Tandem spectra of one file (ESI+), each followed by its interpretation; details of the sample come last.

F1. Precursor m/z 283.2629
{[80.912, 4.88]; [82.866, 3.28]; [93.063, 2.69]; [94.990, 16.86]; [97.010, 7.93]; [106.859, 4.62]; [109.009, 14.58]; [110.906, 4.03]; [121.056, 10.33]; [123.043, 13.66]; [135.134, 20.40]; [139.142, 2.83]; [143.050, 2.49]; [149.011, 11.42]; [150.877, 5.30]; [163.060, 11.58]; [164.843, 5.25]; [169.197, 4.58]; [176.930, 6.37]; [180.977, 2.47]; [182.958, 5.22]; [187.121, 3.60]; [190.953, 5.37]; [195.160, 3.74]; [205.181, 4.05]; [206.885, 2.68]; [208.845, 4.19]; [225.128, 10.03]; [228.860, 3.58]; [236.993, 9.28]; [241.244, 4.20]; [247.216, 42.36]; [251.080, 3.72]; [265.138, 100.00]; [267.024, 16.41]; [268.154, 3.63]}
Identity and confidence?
Ion formula probably C18H35O2+. Some main peaks are unassigned, so the spectrum may be mixed. Eluted at 49.2 min. Collision energy 35.

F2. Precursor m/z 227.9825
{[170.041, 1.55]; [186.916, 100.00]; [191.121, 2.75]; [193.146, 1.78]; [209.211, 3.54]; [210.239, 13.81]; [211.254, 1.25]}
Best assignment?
Reads as inorganic or metal-containing ion. This scan alone may not settle the call. Confidence 0.78. Eluted at 48.8 min. Collision energy 35.

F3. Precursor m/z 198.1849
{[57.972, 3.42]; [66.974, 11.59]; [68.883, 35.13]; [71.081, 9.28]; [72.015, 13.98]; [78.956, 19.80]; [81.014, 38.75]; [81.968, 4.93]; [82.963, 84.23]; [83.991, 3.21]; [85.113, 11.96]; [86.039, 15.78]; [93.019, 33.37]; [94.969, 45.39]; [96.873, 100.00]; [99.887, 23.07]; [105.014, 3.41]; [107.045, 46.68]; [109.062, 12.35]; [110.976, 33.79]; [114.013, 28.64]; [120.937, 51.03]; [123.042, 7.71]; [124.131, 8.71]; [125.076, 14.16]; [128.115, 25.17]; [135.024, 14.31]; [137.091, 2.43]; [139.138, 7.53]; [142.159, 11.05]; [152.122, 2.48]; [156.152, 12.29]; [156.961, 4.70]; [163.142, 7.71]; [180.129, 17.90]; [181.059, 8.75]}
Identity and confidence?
Ion formula probably C12H24NO+. Some main peaks are unassigned, so the spectrum may be mixed. Eluted at 49.0 min. Collision energy 35.

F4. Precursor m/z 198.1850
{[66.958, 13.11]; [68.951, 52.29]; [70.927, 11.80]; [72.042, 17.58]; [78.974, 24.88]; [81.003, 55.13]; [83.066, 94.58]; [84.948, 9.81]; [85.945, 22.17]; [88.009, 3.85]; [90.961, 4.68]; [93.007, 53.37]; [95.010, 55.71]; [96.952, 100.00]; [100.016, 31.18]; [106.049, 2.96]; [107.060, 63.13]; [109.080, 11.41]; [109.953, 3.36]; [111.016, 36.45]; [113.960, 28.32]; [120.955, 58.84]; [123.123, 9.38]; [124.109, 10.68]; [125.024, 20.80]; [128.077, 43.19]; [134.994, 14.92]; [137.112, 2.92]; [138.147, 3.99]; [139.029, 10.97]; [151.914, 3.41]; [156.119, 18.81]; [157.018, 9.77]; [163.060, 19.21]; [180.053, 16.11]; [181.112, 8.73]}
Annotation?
Not annotated. Eluted at 49.4 min. Collision energy 35.

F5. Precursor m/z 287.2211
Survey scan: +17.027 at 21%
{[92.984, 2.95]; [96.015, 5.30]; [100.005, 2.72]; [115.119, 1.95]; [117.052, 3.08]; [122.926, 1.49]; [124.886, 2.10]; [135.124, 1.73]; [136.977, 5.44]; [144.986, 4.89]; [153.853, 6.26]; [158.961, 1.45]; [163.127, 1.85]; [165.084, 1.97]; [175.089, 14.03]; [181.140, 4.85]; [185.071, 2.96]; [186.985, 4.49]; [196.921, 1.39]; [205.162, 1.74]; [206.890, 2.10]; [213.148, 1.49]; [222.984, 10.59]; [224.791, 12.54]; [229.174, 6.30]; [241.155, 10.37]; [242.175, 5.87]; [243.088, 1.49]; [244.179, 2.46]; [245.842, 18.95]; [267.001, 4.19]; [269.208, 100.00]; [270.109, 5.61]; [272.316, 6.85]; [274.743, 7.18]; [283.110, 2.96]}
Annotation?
Ion formula probably C16H31O4+. Eluted at 49.4 min. Collision energy 35.

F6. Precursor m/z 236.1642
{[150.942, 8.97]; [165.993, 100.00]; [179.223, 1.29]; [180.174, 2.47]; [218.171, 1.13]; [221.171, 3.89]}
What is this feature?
Ion formula probably C14H22NO2+. Some main peaks are unassigned, so the spectrum may be mixed. Eluted at 48.5 min. Collision energy 35.

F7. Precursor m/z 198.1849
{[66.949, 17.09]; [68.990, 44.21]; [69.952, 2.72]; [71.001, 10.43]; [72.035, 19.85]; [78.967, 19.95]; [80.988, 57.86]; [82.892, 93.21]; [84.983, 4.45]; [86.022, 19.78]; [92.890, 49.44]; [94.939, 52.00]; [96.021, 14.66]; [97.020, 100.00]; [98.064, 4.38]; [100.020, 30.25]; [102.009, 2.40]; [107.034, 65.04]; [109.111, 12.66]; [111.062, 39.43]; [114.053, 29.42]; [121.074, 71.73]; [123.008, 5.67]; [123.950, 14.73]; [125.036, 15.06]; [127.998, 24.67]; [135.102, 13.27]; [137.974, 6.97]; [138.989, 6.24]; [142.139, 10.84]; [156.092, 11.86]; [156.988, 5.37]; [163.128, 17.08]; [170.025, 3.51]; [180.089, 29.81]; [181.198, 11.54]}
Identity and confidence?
Ion formula probably C12H24NO+. Some main peaks are unassigned, so the spectrum may be mixed. The spectrum may be mixed. Eluted at 49.0 min. Collision energy 35.

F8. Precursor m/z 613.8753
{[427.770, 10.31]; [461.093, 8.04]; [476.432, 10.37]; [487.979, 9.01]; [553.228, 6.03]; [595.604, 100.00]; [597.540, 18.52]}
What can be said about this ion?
Reads as inorganic or metal-containing ion. Confidence 0.65. Eluted at 48.5 min. Collision energy 35.

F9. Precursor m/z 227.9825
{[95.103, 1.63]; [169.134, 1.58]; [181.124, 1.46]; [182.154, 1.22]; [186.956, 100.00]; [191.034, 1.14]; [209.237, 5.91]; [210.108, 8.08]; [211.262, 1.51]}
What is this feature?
Tentative formulas, best first: C6H8Cl2NO4+ 0.11. Eluted at 49.4 min. Collision energy 35.

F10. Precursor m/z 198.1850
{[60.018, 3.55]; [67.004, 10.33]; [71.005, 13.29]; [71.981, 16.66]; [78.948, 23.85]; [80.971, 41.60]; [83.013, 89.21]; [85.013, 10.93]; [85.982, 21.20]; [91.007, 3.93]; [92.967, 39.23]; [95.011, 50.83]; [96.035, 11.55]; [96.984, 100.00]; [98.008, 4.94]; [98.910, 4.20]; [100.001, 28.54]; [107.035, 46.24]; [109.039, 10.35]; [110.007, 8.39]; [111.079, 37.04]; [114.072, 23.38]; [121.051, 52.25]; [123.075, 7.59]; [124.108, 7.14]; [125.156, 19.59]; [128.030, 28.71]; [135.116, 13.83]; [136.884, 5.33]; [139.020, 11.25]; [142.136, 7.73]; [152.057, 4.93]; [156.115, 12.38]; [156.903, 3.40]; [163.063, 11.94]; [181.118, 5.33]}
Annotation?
Ion formula probably C12H24NO+. Some main peaks are unassigned, so the spectrum may be mixed. Eluted at 48.7 min. Collision energy 35.

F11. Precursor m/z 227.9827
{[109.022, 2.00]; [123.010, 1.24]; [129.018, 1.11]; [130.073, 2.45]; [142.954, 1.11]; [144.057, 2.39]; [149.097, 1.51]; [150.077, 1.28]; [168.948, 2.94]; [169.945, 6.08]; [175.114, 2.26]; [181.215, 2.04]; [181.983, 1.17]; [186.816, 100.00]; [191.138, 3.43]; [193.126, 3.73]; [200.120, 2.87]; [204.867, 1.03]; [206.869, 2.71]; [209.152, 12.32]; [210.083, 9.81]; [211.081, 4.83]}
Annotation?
Reads as inorganic or metal-containing ion. This scan alone may not settle the call. Confidence 0.78. The spectrum may be mixed. Eluted at 48.7 min. Collision energy 35.

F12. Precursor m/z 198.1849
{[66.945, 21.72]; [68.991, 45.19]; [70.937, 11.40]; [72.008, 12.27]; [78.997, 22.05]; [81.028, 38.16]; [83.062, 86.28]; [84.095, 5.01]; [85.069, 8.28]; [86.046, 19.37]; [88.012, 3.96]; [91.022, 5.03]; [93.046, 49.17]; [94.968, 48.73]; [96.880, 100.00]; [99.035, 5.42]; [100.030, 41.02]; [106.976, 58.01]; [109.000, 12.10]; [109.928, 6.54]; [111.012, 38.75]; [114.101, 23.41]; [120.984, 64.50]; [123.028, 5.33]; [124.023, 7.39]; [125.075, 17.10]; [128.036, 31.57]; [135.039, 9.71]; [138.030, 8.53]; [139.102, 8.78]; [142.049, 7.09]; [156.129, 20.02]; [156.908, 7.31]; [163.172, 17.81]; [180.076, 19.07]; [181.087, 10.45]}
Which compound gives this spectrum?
No annotation. Eluted at 49.5 min. Collision energy 35.

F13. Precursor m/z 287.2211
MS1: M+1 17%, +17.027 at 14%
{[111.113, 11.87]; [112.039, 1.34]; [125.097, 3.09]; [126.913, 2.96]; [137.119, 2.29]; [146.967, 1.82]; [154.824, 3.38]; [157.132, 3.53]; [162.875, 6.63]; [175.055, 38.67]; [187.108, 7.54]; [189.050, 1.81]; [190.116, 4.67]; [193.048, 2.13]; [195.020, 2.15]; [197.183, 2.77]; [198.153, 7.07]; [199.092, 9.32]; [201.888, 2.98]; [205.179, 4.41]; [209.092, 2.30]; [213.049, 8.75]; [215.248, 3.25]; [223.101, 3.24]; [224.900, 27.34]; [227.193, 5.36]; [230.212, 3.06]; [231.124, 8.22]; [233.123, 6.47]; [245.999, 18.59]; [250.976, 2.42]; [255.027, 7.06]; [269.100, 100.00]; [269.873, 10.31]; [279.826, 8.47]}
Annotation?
Ion formula probably C16H31O4+. Some main peaks are unassigned, so the spectrum may be mixed. Eluted at 48.6 min. Collision energy 35.

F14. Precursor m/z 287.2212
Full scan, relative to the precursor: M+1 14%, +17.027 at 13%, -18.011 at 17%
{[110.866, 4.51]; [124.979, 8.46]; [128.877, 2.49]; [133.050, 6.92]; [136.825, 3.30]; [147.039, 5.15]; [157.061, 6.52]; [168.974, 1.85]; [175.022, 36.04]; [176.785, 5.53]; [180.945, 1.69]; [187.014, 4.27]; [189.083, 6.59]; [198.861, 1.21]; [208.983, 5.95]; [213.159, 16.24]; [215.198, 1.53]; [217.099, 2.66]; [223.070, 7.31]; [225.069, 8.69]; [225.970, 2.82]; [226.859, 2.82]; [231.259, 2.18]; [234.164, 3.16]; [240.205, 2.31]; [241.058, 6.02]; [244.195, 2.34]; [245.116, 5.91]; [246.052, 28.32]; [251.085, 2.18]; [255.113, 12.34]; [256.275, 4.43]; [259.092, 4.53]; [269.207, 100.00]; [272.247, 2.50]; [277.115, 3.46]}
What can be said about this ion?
Ion formula probably C16H31O4+. Eluted at 48.6 min. Collision energy 35.

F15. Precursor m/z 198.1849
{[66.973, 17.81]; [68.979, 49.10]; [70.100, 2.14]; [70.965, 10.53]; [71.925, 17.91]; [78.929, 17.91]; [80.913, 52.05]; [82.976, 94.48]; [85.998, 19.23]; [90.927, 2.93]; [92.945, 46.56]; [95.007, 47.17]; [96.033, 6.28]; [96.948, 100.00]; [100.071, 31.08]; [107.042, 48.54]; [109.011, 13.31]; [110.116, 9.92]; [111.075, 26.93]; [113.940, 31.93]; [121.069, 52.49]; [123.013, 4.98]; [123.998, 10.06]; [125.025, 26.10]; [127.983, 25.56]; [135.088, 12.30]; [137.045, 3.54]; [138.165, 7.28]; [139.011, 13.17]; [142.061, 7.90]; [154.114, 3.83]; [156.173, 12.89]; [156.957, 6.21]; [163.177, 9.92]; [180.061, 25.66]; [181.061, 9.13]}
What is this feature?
Ion formula probably C12H24NO+. Some main peaks are unassigned, so the spectrum may be mixed. Eluted at 48.6 min. Collision energy 35.

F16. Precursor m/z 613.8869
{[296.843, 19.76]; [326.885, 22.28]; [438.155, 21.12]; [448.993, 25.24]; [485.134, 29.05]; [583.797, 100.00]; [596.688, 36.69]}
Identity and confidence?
Reads as inorganic or metal-containing ion. Confidence 0.65. The spectrum may be mixed. Eluted at 49.1 min. Collision energy 35.

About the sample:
Instrument: LTQ-FT (Thermo Fisher Scientific)
Run details: a blank or control run
Study: LC-MS analysis of parsley
